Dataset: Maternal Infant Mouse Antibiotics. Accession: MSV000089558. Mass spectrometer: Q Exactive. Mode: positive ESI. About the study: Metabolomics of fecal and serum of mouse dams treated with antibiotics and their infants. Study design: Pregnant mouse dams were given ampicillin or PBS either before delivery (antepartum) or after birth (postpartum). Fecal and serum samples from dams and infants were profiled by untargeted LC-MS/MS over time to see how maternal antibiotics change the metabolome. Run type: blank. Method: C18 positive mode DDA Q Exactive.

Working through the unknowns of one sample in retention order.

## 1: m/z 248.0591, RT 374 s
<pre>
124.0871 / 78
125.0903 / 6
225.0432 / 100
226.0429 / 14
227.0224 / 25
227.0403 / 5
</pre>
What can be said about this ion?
Reads as siloxane background ion. Confidence 0.95.

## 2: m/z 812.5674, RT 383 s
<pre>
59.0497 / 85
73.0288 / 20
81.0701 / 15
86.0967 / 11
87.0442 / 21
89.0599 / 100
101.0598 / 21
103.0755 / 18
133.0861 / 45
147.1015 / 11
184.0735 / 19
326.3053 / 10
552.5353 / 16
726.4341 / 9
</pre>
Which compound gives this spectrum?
Ion C41H83NO12P+, likely [M+H]+ of C41H82NO12P; structure open. Class: Sphingolipids. Confidence 0.88.

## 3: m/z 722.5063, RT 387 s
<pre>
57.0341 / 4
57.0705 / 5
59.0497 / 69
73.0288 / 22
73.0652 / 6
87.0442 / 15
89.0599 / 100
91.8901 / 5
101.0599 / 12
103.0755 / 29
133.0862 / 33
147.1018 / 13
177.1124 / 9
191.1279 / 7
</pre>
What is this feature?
Ion formula probably C37H72NO12+. The call may need more than this one scan. Confidence 0.58.
Ranked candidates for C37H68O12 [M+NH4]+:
- CCCCCCCCCc1ccc(OCCOCCOCCOCCOCCOCCOCCOCCOCCOCCOCCO)cc1 0.12
- something else 0.88

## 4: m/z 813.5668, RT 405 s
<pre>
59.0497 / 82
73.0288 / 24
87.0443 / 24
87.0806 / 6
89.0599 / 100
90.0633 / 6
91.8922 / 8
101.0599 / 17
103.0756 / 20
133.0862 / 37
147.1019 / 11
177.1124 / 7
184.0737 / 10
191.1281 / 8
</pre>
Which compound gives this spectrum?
Fragments with one fitting formula: 133.0862 C6H13O3+, 89.0599 C4H9O2+, 59.0497 C3H7O+. Commonly read as 133.0862 (polyethylene glycol unit), 89.0599 (polyethylene glycol unit), though other structures fit. No formula scored well. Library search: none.

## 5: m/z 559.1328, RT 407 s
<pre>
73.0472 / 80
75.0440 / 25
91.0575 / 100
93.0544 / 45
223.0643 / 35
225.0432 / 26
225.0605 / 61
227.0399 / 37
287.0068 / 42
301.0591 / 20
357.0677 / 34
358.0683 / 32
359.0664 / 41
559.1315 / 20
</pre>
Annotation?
Fragments with one fitting formula: 93.0544 C3H9O3+, 75.0440 C3H7O2+. No formula scored well. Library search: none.

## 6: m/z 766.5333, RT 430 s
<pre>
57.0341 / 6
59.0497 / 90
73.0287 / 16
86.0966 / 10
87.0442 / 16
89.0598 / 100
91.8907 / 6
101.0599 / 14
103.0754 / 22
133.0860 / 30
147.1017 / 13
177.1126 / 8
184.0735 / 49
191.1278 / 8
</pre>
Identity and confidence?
Fragments with one fitting formula: 133.0860 C6H13O3+, 89.0598 C4H9O2+, 59.0497 C3H7O+. Commonly read as 133.0860 (polyethylene glycol unit), 89.0598 (polyethylene glycol unit), though other structures fit. No formula scored well. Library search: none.

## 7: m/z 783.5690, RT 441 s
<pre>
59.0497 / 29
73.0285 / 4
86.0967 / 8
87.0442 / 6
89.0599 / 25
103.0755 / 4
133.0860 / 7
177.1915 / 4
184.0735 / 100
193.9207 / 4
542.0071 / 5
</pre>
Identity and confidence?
Fragments with one fitting formula: 89.0599 C4H9O2+, 86.0967 C5H12N+, 59.0497 C3H7O+. Commonly read as 89.0599 (polyethylene glycol unit), though other structures fit. No formula scored well. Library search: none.

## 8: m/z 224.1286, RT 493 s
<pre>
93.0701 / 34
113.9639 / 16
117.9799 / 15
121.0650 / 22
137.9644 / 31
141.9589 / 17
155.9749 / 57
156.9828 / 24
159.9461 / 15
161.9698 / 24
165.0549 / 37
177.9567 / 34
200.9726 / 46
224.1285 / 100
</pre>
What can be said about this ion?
Mass differences fit C3H9N to 165.0549. Composition C12H18NO3+; not identified further. This scan alone may not settle the call. Much of the strong signal is not assigned to this ion.
